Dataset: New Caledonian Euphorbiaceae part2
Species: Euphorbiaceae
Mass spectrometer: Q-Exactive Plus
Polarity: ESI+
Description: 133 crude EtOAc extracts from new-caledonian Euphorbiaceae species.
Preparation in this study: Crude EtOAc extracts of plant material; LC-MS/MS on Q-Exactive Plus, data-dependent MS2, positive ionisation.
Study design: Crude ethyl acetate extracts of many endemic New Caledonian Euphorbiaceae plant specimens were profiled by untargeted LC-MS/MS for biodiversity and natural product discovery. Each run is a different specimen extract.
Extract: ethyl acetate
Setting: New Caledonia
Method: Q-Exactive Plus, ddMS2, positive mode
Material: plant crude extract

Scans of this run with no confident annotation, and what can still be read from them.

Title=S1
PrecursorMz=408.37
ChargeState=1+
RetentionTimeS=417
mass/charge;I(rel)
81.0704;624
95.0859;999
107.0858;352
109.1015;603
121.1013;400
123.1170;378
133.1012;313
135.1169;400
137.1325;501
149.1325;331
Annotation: Ion formula C30H47+; adduct and structure open. The selected precursor is its M+1 isotope peak.

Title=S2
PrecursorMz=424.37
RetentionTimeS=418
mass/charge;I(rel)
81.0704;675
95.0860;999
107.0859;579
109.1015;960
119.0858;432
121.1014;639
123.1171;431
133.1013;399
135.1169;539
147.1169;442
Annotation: By mass alone: 147.1169 C11H15+, 133.1013 C10H13+, 123.1171 C9H15+, 119.0858 C9H11+, 109.1015 C8H13+, 107.0859 C8H11+, 95.0860 C7H11+, 81.0704 C6H9+.

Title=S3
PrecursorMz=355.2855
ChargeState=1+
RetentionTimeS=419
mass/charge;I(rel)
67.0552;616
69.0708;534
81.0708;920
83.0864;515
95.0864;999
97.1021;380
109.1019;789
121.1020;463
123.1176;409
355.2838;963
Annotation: By mass alone: 123.1176 C9H15+, 109.1019 C8H13+.

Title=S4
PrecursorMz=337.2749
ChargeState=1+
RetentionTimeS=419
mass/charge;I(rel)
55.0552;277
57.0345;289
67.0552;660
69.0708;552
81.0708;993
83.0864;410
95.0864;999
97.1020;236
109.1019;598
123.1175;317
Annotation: By mass alone: 123.1175 C9H15+.

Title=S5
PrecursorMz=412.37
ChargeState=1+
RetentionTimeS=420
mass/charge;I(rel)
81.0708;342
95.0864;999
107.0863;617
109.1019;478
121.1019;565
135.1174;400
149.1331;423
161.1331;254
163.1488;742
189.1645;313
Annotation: By mass alone: 163.1488 C12H19+, 161.1331 C12H17+, 149.1331 C11H17+.

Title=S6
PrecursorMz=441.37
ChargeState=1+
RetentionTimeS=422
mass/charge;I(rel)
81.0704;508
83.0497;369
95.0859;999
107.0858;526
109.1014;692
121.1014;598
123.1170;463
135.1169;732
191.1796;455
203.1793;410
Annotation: By mass alone: 123.1170 C9H15+, 109.1014 C8H13+, 107.0858 C8H11+, 95.0859 C7H11+, 83.0497 C5H7O+, 81.0704 C6H9+.

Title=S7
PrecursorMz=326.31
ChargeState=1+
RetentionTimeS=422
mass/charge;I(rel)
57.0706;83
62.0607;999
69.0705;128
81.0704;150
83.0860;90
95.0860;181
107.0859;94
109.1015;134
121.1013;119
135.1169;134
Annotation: By mass alone: 109.1015 C8H13+, 107.0859 C8H11+, 95.0860 C7H11+, 83.0860 C6H11+, 81.0704 C6H9+, 69.0705 C5H9+.

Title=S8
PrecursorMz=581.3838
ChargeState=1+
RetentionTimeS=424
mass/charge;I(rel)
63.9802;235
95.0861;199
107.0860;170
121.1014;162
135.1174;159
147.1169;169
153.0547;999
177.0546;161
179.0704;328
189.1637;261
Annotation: By mass alone: 153.0547 C8H9O3+, 147.1169 C11H15+, 107.0860 C8H11+, 95.0861 C7H11+.

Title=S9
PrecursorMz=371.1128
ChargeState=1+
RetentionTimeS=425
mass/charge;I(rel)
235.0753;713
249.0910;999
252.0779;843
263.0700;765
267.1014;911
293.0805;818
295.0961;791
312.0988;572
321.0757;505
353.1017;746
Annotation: Reads as metal adduct ion.

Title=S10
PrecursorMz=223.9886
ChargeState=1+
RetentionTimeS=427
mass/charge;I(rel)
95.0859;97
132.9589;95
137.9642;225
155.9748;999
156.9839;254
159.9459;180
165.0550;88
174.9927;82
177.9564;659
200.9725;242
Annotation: Reads as inorganic or metal-containing ion.

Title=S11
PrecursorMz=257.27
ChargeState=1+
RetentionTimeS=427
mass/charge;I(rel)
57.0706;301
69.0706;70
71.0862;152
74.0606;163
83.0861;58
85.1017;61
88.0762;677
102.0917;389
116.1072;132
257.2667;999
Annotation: No annotation.

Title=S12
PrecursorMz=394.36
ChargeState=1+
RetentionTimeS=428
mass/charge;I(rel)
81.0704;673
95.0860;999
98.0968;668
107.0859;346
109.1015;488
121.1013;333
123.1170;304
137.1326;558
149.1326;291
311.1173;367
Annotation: By mass alone: 149.1326 C11H17+, 137.1326 C10H17+, 123.1170 C9H15+, 109.1015 C8H13+, 107.0859 C8H11+, 98.0968 C6H12N+, 95.0860 C7H11+, 81.0704 C6H9+.

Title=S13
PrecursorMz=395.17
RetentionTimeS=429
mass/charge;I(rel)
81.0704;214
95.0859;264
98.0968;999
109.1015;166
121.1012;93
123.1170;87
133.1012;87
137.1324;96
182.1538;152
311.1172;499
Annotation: By mass alone: 137.1324 C10H17+, 133.1012 C10H13+, 123.1170 C9H15+, 109.1015 C8H13+, 98.0968 C6H12N+, 95.0859 C7H11+, 81.0704 C6H9+.

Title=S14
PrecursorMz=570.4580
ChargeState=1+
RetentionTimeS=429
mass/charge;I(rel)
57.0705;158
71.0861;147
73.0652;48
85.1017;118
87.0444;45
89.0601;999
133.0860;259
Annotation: By mass alone: 133.0860 C6H13O3+, 89.0601 C4H9O2+, 85.1017 C6H13+, 71.0861 C5H11+, 57.0705 C4H9+.

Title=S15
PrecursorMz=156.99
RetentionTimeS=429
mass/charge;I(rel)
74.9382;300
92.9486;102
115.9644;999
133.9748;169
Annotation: Reads as inorganic or metal-containing ion.
